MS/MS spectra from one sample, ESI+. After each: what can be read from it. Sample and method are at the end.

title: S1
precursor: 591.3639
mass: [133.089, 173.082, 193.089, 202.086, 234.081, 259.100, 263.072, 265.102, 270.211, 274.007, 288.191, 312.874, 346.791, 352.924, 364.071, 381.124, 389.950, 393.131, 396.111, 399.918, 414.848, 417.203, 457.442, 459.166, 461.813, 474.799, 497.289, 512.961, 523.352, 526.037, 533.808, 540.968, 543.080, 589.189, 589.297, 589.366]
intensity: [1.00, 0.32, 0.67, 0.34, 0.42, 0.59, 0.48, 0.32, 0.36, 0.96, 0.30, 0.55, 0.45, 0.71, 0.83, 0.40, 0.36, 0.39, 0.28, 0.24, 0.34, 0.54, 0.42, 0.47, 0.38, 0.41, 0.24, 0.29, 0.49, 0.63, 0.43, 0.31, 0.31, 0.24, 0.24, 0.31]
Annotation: Tentative composition C26H55O14+. This scan alone may not settle the call. Much of the strong signal is not assigned to this ion. RT = 3.0 min

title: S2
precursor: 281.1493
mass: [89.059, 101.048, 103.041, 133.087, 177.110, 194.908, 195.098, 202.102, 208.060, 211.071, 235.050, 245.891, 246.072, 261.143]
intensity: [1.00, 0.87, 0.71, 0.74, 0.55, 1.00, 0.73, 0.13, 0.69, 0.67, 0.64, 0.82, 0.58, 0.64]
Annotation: Precursor loses HF to 261.143. Low-mass fragments fit 89.059 C4H9O2+. Possible markers: 89.059 (polyethylene glycol unit). No formula scored well. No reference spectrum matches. RT = 3.1 min

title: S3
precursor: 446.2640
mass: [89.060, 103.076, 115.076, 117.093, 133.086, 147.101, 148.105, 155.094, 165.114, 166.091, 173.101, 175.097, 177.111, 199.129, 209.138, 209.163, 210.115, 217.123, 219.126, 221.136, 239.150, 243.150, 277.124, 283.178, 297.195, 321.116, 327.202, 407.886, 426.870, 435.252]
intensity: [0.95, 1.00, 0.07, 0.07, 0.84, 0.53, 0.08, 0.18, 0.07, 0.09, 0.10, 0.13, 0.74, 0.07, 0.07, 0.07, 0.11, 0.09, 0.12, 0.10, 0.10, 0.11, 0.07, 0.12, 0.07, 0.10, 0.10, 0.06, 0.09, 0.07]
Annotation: Low-mass fragments fit 117.093 C6H13O2+, 89.060 C4H9O2+. Possible markers: 89.060 (polyethylene glycol unit). No formula scored well. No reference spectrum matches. RT = 3.5 min

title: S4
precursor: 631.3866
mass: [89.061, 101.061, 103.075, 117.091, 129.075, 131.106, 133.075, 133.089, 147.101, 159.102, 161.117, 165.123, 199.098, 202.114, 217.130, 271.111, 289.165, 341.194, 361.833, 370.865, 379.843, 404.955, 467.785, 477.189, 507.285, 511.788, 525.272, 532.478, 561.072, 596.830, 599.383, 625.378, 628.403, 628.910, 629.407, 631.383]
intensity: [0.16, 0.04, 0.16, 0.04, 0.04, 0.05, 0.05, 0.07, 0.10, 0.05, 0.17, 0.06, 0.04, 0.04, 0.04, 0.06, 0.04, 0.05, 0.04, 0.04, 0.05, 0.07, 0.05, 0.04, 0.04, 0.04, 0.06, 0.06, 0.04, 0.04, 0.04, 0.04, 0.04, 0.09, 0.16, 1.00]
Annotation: Low-mass fragments fit 89.061 C4H9O2+. Possible markers: 89.061 (polyethylene glycol unit). No formula scored well. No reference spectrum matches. RT = 4.8 min

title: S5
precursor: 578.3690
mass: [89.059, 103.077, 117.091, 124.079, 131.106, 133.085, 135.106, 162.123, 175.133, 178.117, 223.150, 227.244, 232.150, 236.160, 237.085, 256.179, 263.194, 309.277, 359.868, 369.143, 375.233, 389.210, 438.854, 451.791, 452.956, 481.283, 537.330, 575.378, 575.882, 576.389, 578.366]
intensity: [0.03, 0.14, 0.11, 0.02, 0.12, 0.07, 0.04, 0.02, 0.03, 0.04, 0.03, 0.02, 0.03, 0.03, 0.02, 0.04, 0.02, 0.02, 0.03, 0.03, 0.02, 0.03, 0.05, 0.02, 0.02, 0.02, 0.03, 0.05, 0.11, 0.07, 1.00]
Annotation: Low-mass fragments fit 103.077 C5H11O2+, 89.059 C4H9O2+. Possible markers: 89.059 (polyethylene glycol unit). No formula scored well. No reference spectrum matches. RT = 5.8 min

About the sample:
Sample origin: Homo sapiens
MS platform: maXis
Study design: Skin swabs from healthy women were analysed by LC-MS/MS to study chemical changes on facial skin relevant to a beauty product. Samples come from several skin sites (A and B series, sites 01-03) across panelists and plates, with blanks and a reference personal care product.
Method: C18 reverse phase, ESI positive, maXis
Material: facial skin swab
Clinical group: healthy
Extract: ethanol-water 1:1
Dataset: Shiseido skin samples
Keywords: skin, beauty products
Accession: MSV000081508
